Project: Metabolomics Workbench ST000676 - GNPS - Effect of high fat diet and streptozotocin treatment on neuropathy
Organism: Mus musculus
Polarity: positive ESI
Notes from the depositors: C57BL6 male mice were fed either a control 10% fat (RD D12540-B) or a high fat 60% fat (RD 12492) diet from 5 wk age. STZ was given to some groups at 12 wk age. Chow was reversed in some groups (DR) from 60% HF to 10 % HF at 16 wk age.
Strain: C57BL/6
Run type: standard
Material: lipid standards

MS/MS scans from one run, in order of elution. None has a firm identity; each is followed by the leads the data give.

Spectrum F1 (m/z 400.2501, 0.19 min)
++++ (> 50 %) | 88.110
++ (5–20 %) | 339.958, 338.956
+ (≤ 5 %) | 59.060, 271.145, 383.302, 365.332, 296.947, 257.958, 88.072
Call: Ion formula probably C22H35NNaO4+. Another ion of the same compound would help confirm this. Estimated probability 0.69.
Peak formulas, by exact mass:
m/z 88.110 C5H14N+

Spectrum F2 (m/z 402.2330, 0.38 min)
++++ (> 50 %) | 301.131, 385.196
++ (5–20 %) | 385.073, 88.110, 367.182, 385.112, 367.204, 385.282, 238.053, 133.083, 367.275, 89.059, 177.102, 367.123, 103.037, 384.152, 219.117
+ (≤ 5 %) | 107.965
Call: Low-mass fragments fit 103.037 C4H7O3+, 89.059 C4H9O2+. Formula: undetermined. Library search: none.

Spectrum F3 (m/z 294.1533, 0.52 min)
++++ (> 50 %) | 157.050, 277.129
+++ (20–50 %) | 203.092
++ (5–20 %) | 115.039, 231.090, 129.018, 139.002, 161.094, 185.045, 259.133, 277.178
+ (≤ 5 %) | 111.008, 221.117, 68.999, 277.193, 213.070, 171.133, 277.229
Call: Tentatively Triethyl citrate, CCOC(=O)CC(O)(CC(=O)OCC)C(=O)OCC or a related isomer (C12H20O7, [M+NH4]+). Estimated probability 0.63.
Candidates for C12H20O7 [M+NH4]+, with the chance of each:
Triethyl citrate, CCOC(=O)CC(O)(CC(=O)OCC)C(=O)OCC (44%)
CCOC(=O)C1OC(C)(OCC)OC1C(=O)OCC (12%)
CCOC(=O)C(O)C1CCC(C(O)C(=O)OCC)O1 (8%)
triethyl 1-hydroxypropane-1,2,3-tricarboxylate, CCOC(=O)CC(C(=O)OCC)C(O)C(=O)OCC (7%)
diethyl 3-hydroxy-3-(2-methoxyacetyl)pentanedioate, CCOC(=O)CC(O)(CC(=O)OCC)C(=O)COC (5%)
not listed (24%)
Peak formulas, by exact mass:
m/z 277.129 C12H21O7+ (NH3 lost)
m/z 203.092 C9H15O5+ (C3H9NO2 lost)
m/z 161.094 C11H13O+
m/z 157.050 C7H9O4+
m/z 129.018 C5H5O4+
m/z 115.039 C5H7O3+

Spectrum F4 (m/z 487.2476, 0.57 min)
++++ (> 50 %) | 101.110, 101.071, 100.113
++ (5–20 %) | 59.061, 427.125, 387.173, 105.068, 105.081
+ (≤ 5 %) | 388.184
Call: Low-mass fragments fit 101.071 C4H9N2O+, 100.113 C6H14N+, 59.061 C2H7N2+. Formula: undetermined. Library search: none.

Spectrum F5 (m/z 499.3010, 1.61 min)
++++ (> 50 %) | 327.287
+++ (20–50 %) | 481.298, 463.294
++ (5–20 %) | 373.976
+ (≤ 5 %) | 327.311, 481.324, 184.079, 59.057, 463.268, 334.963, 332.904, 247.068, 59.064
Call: Formula candidates: C23H48O9P+ (score 0.17, explains 57%). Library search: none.

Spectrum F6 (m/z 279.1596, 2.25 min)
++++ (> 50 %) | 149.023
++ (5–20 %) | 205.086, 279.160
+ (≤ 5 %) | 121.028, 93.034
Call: C16H23O4+; most likely C16H22O4 as [M+H]+. No structure assigned. Likely class: Benzene and substituted derivatives. Estimated probability 0.90.
Candidates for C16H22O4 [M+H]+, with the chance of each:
Dibutyl phthalate, CCCCOC(=O)c1ccccc1C(=O)OCCCC (32%)
Octyl hydrogen phthalate, CCCCCCCCOC(=O)c1ccccc1C(=O)O (9%)
Butyl isobutyl phthalate, CCCCOC(=O)c1ccccc1C(=O)OCC(C)C (8%)
Diisobutyl phthalate, CC(C)COC(=O)c1ccccc1C(=O)OCC(C)C (8%)
1-O-ethyl 2-O-(2-ethylbutyl) benzene-1,2-dicarboxylate, CCOC(=O)c1ccccc1C(=O)OCC(CC)CC (in silico) (3%)
not listed (40%)
Peak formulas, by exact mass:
m/z 279.160 precursor
m/z 205.086 C12H13O3+ (C4H10O lost)
m/z 149.023 C8H5O3+
m/z 121.028 C7H5O2+

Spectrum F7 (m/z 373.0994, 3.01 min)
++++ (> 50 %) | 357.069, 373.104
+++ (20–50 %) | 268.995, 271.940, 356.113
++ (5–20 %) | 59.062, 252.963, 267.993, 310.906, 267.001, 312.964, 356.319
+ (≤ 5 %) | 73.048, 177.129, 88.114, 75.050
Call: Low-mass fragments fit 59.062 C2H7N2+. Formula candidates: C13H17N4O9+ (score 0.10, explains 47%). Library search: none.

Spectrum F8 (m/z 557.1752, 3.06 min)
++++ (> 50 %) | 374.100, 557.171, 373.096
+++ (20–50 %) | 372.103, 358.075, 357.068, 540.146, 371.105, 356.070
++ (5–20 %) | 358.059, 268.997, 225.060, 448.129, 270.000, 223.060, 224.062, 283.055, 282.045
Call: Mass differences fit NH3 to 540.146. Formula candidates: C27H29N2O11+ (score 0.29, explains 97%); C22H29N4O13+ (score 0.17, explains 100%). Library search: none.

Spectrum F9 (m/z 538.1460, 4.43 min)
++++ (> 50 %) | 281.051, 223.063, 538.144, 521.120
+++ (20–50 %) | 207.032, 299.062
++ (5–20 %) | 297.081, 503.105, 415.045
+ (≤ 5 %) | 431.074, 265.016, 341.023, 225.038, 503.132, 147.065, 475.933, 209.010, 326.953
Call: Mass differences fit NH3 to 521.120, H2O + NH3 to 503.105. Formula: undetermined. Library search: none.

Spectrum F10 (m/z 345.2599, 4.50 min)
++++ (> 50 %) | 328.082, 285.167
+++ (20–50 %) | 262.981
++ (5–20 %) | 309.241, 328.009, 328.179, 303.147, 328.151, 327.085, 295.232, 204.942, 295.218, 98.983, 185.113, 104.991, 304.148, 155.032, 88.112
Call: Mass differences fit 2 H2O to 309.241. Low-mass fragments fit 88.112 C5H14N+. Formula: undetermined. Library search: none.

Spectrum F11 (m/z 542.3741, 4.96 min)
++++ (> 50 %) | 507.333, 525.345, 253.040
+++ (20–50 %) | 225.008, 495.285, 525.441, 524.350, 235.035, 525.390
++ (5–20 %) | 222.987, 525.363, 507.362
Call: Mass differences fit NH3 to 525.345, H2O + NH3 to 507.333. Formula: undetermined. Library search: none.

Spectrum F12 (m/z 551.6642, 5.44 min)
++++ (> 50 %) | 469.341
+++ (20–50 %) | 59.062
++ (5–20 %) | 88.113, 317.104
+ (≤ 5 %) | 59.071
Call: Low-mass fragments fit 88.113 C5H14N+, 59.062 C2H7N2+. Formula: undetermined. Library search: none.

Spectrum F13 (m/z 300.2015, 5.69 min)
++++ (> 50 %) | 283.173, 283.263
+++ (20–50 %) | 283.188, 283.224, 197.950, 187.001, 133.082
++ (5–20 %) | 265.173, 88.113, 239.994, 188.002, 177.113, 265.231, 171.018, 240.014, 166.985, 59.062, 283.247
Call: Mass differences fit NH3 to 283.173. Low-mass fragments fit 88.113 C5H14N+. Formula: undetermined. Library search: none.

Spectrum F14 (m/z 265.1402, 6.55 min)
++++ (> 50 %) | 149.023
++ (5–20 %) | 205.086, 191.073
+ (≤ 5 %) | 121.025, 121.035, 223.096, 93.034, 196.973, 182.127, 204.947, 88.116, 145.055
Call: Tentatively CCCCOC(=O)c1ccccc1C(=O)OCCC or a related isomer (C15H20O4, [M+H]+). Likely class: Benzene and substituted derivatives. Estimated probability 0.51.
Candidates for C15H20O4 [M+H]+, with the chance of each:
CCCCOC(=O)c1ccccc1C(=O)OCCC (26%)
not listed (74%)
Peak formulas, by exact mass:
m/z 205.086 C12H13O3+ (C3H8O lost)
m/z 149.023 C8H5O3+

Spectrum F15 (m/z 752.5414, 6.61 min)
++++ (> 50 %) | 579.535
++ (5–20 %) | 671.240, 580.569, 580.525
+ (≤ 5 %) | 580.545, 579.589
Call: Formula candidates: C39H79NO10P+ (score 0.16, explains 83%). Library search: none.

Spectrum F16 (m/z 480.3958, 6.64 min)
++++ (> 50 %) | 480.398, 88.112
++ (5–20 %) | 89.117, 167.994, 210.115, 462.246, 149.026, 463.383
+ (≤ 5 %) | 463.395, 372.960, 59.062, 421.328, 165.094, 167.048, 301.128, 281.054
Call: Low-mass fragments fit 88.112 C5H14N+, 59.062 C2H7N2+. Formula: undetermined. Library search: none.

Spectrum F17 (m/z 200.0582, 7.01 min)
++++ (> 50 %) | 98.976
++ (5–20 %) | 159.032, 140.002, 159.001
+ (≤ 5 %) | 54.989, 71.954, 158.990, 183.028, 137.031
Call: Probably not a sample metabolite as such: calcium adduct ion, CaC5H15NO3Na+. Estimated probability 0.61.

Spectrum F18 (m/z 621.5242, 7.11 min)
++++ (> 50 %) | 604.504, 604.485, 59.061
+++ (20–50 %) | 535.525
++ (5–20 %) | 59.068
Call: Mass differences fit C3H2O3 to 535.525. Low-mass fragments fit 59.061 C2H7N2+. Formula: undetermined. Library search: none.

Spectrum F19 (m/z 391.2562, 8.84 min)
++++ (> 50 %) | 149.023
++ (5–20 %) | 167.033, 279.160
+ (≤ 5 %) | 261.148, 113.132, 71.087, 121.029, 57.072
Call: Formula candidates: C22H35N2O4+ (score 0.11, explains 95%). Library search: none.

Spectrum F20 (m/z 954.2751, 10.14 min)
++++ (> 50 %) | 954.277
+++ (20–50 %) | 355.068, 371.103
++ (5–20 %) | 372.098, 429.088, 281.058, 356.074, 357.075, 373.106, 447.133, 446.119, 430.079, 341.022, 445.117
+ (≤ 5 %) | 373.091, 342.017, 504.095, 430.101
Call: Reads as siloxane background ion. Estimated probability 0.95.

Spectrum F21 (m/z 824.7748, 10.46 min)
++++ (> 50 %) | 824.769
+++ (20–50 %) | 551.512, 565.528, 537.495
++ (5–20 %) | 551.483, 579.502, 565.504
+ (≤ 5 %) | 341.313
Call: Ion formula probably C51H102NO6+.

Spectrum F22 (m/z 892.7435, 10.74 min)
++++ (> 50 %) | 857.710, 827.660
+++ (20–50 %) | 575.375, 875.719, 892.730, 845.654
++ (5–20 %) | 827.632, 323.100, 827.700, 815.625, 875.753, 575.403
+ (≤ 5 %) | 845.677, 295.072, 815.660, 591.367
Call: Ion formula probably C55H99NNaO6+. Another ion of the same compound would help confirm this.

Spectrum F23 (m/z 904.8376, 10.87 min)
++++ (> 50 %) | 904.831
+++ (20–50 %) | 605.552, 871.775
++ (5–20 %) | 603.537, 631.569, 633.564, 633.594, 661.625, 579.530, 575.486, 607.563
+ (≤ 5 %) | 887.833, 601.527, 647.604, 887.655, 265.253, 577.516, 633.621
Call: Ion formula probably C57H110NO6+. Estimated probability 0.84.
Peak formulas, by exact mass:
m/z 904.831 precursor
m/z 647.604 C42H79O4+
m/z 633.621 C42H81O3+
m/z 631.569 C41H75O4+
m/z 607.563 C39H75O4+
m/z 605.552 C39H73O4+
m/z 603.537 C39H71O4+
m/z 579.530 C37H71O4+
m/z 577.516 C37H69O4+
m/z 265.253 C18H33O+

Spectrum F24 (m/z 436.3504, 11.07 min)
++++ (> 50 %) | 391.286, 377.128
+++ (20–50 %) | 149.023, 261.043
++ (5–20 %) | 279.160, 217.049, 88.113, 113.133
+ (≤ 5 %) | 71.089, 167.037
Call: Low-mass fragments fit 113.133 C8H17+, 88.113 C5H14N+. Formula: undetermined. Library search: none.

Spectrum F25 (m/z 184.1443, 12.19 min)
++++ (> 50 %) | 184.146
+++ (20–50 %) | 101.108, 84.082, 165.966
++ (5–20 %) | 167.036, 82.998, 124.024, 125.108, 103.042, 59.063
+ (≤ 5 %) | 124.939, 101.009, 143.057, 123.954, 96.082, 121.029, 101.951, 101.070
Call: Ion formula probably C9H18N3O+. This spectrum alone may not be enough to confirm it. Estimated probability 0.62.
Peak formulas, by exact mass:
m/z 184.146 precursor
m/z 125.108 C7H13N2+ (C2H5NO lost)
m/z 101.108 C5H13N2+ (C4H5NO lost)
m/z 101.070 C4H9N2O+ (C5H9N lost)
m/z 96.082 C6H10N+ (C3H8N2O lost)
m/z 84.082 C5H10N+
